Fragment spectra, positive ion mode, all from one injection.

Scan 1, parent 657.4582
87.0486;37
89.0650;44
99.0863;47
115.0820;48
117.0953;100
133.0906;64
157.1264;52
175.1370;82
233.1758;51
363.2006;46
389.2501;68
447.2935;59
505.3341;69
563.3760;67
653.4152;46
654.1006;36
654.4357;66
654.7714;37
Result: Best ion formula, uncertain: C34H66NaO10+. The call may need more than this one scan. Some main peaks are unassigned, so the spectrum may be mixed. Retention time: 9.6 min.

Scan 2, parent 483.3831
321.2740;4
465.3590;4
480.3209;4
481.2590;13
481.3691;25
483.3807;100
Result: Best ion formula, uncertain: C30H52NaO3+. A better scan would help confirm this. Retention time: 8.2 min.

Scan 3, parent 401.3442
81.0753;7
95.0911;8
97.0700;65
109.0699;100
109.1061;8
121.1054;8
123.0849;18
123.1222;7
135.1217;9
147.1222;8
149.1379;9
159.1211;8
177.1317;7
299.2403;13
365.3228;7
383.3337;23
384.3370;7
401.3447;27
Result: Likely formula C27H44O2 ([M+H]+, ion C27H45O2+). Some main peaks are unassigned, so the spectrum may be mixed. Retention time: 8.2 min.

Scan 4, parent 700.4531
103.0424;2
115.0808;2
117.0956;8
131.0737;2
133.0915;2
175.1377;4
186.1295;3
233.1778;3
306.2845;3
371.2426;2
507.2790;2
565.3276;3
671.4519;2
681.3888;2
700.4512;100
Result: No confident match or formula. Retention time: 7.9 min.

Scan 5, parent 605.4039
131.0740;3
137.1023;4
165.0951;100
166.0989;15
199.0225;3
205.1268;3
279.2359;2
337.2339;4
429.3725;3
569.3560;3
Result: Best ion formula, uncertain: C35H57O8+. A better scan would help confirm this. Some main peaks are unassigned, so the spectrum may be mixed. Retention time: 7.5 min.

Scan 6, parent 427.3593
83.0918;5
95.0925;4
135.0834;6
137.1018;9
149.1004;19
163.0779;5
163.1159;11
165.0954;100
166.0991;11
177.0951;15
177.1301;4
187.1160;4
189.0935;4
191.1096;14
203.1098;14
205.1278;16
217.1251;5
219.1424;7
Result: Ion formula C29H47O2+; adduct and structure open. A better scan would help confirm this. Some main peaks are unassigned, so the spectrum may be mixed. Retention time: 8.3 min.

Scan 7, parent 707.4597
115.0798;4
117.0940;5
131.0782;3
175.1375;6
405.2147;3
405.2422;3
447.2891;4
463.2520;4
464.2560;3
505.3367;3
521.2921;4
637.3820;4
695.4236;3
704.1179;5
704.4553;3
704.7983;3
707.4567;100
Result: Best ion formula, uncertain: C34H68NaO13+. A better scan would help confirm this. Retention time: 8.2 min.

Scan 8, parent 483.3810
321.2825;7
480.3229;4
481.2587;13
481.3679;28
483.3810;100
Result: Best ion formula, uncertain: C30H52NaO3+. A better scan would help confirm this. Retention time: 8.2 min.

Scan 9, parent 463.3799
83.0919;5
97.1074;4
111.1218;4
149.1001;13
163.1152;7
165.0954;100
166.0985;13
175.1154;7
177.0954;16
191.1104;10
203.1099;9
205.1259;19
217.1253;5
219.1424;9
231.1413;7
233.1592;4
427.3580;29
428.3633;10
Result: Best ion formula, uncertain: C29H51O4+. This ion alone may not settle the call. Some main peaks are unassigned, so the spectrum may be mixed. Retention time: 8.4 min.

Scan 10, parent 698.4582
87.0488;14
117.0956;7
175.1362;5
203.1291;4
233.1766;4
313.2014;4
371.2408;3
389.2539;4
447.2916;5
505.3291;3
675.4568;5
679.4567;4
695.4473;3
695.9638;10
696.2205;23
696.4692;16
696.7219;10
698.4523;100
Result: Unknown. Retention time: 9.4 min.

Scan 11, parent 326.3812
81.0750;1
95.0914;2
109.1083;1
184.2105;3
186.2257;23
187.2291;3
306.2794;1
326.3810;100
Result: Best ion formula, uncertain: C22H48N+. A better scan would help confirm this. Retention time: 7.4 min.

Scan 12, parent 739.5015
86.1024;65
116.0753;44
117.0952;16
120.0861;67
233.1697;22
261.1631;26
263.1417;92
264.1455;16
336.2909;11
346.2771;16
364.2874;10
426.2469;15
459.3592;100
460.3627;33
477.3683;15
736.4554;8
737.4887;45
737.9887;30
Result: Ion formula C42H67N4O7+; adduct and structure open. A better scan would help confirm this. Retention time: 7.9 min.

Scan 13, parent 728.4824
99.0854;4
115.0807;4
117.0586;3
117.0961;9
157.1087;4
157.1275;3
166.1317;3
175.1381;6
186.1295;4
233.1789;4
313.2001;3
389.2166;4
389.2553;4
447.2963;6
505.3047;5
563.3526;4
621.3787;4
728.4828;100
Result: By mass alone: 157.1087 C6H13N4O+. Retention time: 8.9 min.

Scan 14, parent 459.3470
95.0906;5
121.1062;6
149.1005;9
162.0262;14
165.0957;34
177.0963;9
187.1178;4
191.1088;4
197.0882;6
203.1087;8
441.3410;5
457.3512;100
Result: Ion formula C29H47O4+; adduct and structure open. A better scan would help confirm this. Some main peaks are unassigned, so the spectrum may be mixed. Retention time: 8.2 min.

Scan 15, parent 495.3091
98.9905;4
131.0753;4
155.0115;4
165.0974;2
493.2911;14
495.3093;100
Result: Best ion formula, uncertain: C24H48O8P+. A better scan would help confirm this. Retention time: 7.4 min.

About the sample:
Sample origin: Mus musculus
MS platform: impact
Study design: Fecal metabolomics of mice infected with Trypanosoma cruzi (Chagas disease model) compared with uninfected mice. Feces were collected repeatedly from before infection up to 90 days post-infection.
Sample metadata: time: day 0 post-infection; health: Chagas disease (infected); infection phase: pre; treatment: Trypanosoma cruzi infection (CL+Luc); material: feces; extract: 50% methanol; method: LC-MS C18 positive ESI, maXis Impact; latitude and longitude as deposited: 32.84 N, 117.26 W
